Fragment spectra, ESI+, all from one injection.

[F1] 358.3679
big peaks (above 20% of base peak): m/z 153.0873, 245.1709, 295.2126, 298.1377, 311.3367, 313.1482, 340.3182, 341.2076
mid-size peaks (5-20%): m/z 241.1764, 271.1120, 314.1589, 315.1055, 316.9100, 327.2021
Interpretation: Tentative composition C22H48NO2+. This scan alone may not settle the call. Some main peaks are unassigned, so the spectrum may be mixed. Observed at 2.0 min.

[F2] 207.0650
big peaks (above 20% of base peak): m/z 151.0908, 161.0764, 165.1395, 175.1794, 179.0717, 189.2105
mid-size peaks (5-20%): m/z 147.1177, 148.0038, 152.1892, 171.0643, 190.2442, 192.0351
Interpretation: Composition C11H11O4+; not identified further. This scan alone may not settle the call. Some main peaks are unassigned, so the spectrum may be mixed. Observed at 2.1 min.

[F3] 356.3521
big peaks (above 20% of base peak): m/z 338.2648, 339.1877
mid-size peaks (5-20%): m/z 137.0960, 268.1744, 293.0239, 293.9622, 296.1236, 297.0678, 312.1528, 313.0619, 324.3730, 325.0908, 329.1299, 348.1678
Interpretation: Tentative composition C22H46NO2+. Some main peaks are unassigned, so the spectrum may be mixed. Observed at 2.0 min.

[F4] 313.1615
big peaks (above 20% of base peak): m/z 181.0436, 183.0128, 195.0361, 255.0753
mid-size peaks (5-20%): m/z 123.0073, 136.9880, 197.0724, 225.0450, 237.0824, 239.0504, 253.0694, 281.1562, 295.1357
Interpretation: Tentative composition C14H26NaO6+. This scan alone may not settle the call. Some main peaks are unassigned, so the spectrum may be mixed. Observed at 2.6 min.

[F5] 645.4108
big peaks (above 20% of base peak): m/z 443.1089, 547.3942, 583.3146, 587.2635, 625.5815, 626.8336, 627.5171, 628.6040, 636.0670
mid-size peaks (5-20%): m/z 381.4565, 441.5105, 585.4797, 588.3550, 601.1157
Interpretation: Tentative composition C36H57N2O8+. This ion alone may not settle the call. Some main peaks are unassigned, so the spectrum may be mixed. Observed at 1.9 min.

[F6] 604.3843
big peaks (above 20% of base peak): m/z 177.1271 [C12H17O+ (piece *Cc1cc(C)c(O)c(C(C)(C)C)c1)], 207.1011 [C12H15O3+], 263.1637 [C16H23O3+ (piece *CCOC(=O)CCc1cc(C)c(O)c(C(C)(C)C)c1)]
mid-size peaks (5-20%): m/z 121.0641 [C8H9O+], 133.0856, 163.0751 [C10H11O2+], 219.1376 [C14H19O2+ (piece *C(=O)CCc1cc(C)c(O)c(C(C)(C)C)c1)]
Interpretation: Likely Cc1cc(CCC(=O)OCCOCCOCCOC(=O)CCc2cc(C)c(O)c(C(C)(C)C)c2)cc(C(C)(C)C)c1O (C34H50O8, [M+NH4]+). Class: Benzene and substituted derivatives. Confidence 0.82. Observed at 2.1 min.
Ranked candidates for C34H50O8 [M+NH4]+: Cc1cc(CCC(=O)OCCOCCOCCOC(=O)CCc2cc(C)c(O)c(C(C)(C)C)c2)cc(C(C)(C)C)c1O (0.82); none of these (0.18)

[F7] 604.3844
big peaks (above 20% of base peak): m/z 177.1270 [C12H17O+ (piece *Cc1cc(C)c(O)c(C(C)(C)C)c1)], 207.1011 [C12H15O3+], 263.1636 [C16H23O3+ (piece *CCOC(=O)CCc1cc(C)c(O)c(C(C)(C)C)c1)]
mid-size peaks (5-20%): m/z 121.0642 [C8H9O+], 163.0751 [C10H11O2+], 219.1374 [C14H19O2+ (piece *C(=O)CCc1cc(C)c(O)c(C(C)(C)C)c1)]
Interpretation: Likely Cc1cc(CCC(=O)OCCOCCOCCOC(=O)CCc2cc(C)c(O)c(C(C)(C)C)c2)cc(C(C)(C)C)c1O (C34H50O8, [M+NH4]+). Class: Benzene and substituted derivatives. Confidence 0.83. Observed at 1.9 min.
Ranked candidates for C34H50O8 [M+NH4]+: Cc1cc(CCC(=O)OCCOCCOCCOC(=O)CCc2cc(C)c(O)c(C(C)(C)C)c2)cc(C(C)(C)C)c1O (0.83); none of these (0.17)

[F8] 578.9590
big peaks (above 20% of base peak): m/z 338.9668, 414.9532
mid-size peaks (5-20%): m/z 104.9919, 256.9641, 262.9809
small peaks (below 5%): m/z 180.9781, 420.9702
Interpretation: Likely inorganic or metal-containing ion. Confidence 0.80. Observed at 2.6 min.

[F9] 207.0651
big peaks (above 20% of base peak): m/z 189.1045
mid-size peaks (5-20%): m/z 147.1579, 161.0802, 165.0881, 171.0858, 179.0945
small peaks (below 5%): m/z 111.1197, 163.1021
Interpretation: Tentative composition C11H11O4+. This scan alone may not settle the call. Some main peaks are unassigned, so the spectrum may be mixed. Observed at 2.3 min.

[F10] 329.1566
big peaks (above 20% of base peak): m/z 104.9919, 137.0571 [C6H10NaO2+], 183.0625 [C7H12NaO4+], 197.0782 [C8H14NaO4+], 247.0036, 255.1200 [C11H20NaO5+ loss of C3H6O2], 329.1566 [C14H26NaO7+ (precursor)]
mid-size peaks (5-20%): m/z 123.0414 [C5H8NaO2+], 138.0649, 181.0833 [C8H14NaO3+]
small peaks (below 5%): m/z 125.0206 [C4H6NaO3+], 165.0519 [C7H10NaO3+], 195.0989 [C9H16NaO3+], 239.0884 [C10H16NaO5+ loss of C4H10O2]
Interpretation: Tentative composition C14H26NaO7+. This ion alone may not settle the call. Confidence 0.71. Observed at 2.5 min.

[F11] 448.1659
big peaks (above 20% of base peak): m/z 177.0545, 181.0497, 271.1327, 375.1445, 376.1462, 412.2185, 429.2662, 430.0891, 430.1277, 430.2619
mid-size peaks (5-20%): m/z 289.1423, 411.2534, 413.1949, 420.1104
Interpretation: Formula: undetermined. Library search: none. Observed at 2.3 min.

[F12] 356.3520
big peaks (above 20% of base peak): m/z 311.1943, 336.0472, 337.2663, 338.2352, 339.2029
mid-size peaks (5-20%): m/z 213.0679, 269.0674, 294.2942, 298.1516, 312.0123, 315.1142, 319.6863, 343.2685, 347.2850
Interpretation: Tentative composition C22H46NO2+. Some main peaks are unassigned, so the spectrum may be mixed. Observed at 1.6 min.

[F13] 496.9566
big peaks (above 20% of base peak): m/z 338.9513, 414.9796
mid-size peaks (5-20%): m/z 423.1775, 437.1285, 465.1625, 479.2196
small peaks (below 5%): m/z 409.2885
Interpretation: Likely inorganic or metal-containing ion. This scan alone may not settle the call. Confidence 0.78. Observed at 2.6 min.

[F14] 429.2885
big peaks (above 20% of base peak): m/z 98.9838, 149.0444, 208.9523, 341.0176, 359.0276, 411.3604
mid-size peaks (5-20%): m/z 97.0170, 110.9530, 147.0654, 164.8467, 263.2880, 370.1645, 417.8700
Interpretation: Likely siloxane background ion. Confidence 0.95. Observed at 2.1 min.

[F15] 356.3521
big peaks (above 20% of base peak): m/z 356.3515 [C22H46NO2+ (precursor)]
small peaks (below 5%): m/z 326.8528, 338.3418 [C22H44NO+ loss of H2O]
Interpretation: Tentative composition C22H46NO2+. This scan alone may not settle the call. Confidence 0.77. Observed at 1.8 min.

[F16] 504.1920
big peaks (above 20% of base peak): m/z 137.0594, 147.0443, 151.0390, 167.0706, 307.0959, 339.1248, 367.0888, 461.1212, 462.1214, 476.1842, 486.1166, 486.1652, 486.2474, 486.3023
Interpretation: Fragments with one fitting formula: 167.0706 C9H11O3+. Formula: undetermined. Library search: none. Observed at 2.3 min.

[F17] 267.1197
big peaks (above 20% of base peak): m/z 209.0782 [C9H14NaO4+ loss of C3H6O], 267.1199 [C12H20NaO5+ (precursor)]
mid-size peaks (5-20%): m/z 179.1040 [C9H16NaO2+ loss of C3H4O3], 193.0833 [C9H14NaO3+ loss of C3H6O2], 209.1147 [C10H18NaO3+ loss of C2H2O2]
small peaks (below 5%): m/z 104.9919, 123.0414 [C5H8NaO2+], 179.0676 [C8H12NaO3+ loss of C4H8O2], 191.0678 [C9H12NaO3+ loss of C3H8O2], 221.1147 [C11H18NaO3+ loss of CH2O2], 226.0104, 244.0207, 249.1097 [C12H18NaO4+ loss of H2O], 250.0608
Interpretation: Tentative composition C12H20NaO5+. Confidence 0.72. Observed at 2.6 min.

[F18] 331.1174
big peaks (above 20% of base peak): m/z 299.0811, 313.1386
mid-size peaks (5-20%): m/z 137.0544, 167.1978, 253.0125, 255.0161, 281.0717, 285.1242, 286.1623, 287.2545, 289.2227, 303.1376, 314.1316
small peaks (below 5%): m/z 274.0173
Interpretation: Composition C18H19O6+; not identified further. This scan alone may not settle the call. Some main peaks are unassigned, so the spectrum may be mixed. Observed at 2.2 min.

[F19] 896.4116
big peaks (above 20% of base peak): m/z 155.0700 [C8H11O3+], 173.0804 [C8H13O4+]
mid-size peaks (5-20%): m/z 241.1066 [C12H17O5+], 259.1169 [C12H19O6+]
small peaks (below 5%): m/z 345.1525 [C16H25O8+]
Interpretation: Likely CC(O)CC(=O)OC(C)CC(=O)OC(C)CC(=O)OC(C)CC(=O)OC(C)CC(=O)OC(C)CC(=O)OC(C)CC(=O)OC(C)CC(=O)OC(C)CC(=O)OC(C)CC(=O)O (C40H62O21, [M+NH4]+). Class: Carboxylic acids and derivatives. Confidence 0.72. Observed at 2.4 min.
Ranked candidates for C40H62O21 [M+NH4]+: CC(O)CC(=O)OC(C)CC(=O)OC(C)CC(=O)OC(C)CC(=O)OC(C)CC(=O)OC(C)CC(=O)OC(C)CC(=O)OC(C)CC(=O)OC(C)CC(=O)OC(C)CC(=O)O (0.72); none of these (0.28)

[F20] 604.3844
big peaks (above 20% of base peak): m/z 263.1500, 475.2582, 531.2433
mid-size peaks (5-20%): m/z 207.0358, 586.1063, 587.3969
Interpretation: Composition C34H54NO8+; not identified further. This scan alone may not settle the call. Observed at 1.9 min.

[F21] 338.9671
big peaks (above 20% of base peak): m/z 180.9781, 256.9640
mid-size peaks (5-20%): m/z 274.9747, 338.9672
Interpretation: Formula: undetermined. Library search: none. Observed at 2.5 min.

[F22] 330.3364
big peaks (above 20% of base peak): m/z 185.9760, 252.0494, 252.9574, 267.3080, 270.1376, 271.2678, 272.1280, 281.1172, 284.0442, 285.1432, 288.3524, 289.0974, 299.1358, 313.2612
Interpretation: Tentative composition C20H44NO2+. Some main peaks are unassigned, so the spectrum may be mixed. Observed at 2.0 min.

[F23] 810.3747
big peaks (above 20% of base peak): m/z 147.0438 [C9H7O2+], 155.0700 [C8H11O3+]
mid-size peaks (5-20%): m/z 148.0474, 173.0807 [C8H13O4+], 221.0800 [C12H13O4+], 241.1064 [C12H17O5+], 259.1171 [C12H19O6+], 345.1531 [C16H25O8+]
Interpretation: [M+NH4]+ of C36H56O19; best candidate, uncertain: CC(O)CC(=O)OC(C)CC(=O)OC(C)CC(=O)OC(C)CC(=O)OC(C)CC(=O)OC(C)CC(=O)OC(C)CC(=O)OC(C)CC(=O)OC(C)CC(=O)O. Confidence 0.67. Observed at 2.4 min.
Ranked candidates for C36H56O19 [M+NH4]+: CC(O)CC(=O)OC(C)CC(=O)OC(C)CC(=O)OC(C)CC(=O)OC(C)CC(=O)OC(C)CC(=O)OC(C)CC(=O)OC(C)CC(=O)OC(C)CC(=O)O (0.67); none of these (0.33)

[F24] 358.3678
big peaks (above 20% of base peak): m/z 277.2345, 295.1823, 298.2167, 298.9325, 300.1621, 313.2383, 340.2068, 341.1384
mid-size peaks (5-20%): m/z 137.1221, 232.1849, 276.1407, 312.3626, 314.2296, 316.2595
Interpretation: Mass differences fit CH2O2 to 312.3626. Formula: undetermined. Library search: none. Observed at 1.6 min.

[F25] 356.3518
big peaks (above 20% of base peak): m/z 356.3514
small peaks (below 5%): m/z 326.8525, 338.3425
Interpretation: Tentative composition C22H46NO2+. This scan alone may not settle the call. Observed at 1.3 min.

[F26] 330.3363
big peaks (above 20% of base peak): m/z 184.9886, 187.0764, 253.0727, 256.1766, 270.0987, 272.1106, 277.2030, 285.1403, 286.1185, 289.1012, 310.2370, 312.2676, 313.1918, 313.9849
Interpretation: Tentative composition C20H44NO2+. Some main peaks are unassigned, so the spectrum may be mixed. Observed at 1.8 min.

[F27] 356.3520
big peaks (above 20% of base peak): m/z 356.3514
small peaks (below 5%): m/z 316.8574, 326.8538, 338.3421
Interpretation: Composition C22H46NO2+; not identified further. Observed at 1.6 min.

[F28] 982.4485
big peaks (above 20% of base peak): m/z 155.0699 [C8H11O3+], 173.0803 [C8H13O4+]
mid-size peaks (5-20%): m/z 241.1064 [C12H17O5+], 259.1169 [C12H19O6+]
Interpretation: Ion C44H72NO23+, likely [M+NH4]+ of C44H68O23; structure open. Confidence 0.87. Observed at 2.4 min.
Ranked candidates for C44H68O23 [M+NH4]+: CC(O)CC(=O)OC(C)CC(=O)OC(C)CC(=O)OC(C)CC(=O)OC(C)CC(=O)OC(C)CC(=O)OC(C)CC(=O)OC(C)CC(=O)OC(C)CC(=O)OC(C)CC(=O)OC(C)CC(=O)O (in silico) (0.20); none of these (0.80)

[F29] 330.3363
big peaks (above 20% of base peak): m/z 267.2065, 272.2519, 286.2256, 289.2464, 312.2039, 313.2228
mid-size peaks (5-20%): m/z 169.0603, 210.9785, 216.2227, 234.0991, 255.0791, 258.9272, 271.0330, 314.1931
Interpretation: Tentative composition C20H44NO2+. Some main peaks are unassigned, so the spectrum may be mixed. Observed at 1.6 min.

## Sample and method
Source given for the study: soil microbial community
Mass spectrometer: LTQ Orbitrap Velos Pro
Run details: treatment: rewetting with water to 19% gravimetric water; material: arid grassland soil; method: LC-MS/MS positive mode, reversed-phase lipidomics; time: 20 min after wet-up
Dataset: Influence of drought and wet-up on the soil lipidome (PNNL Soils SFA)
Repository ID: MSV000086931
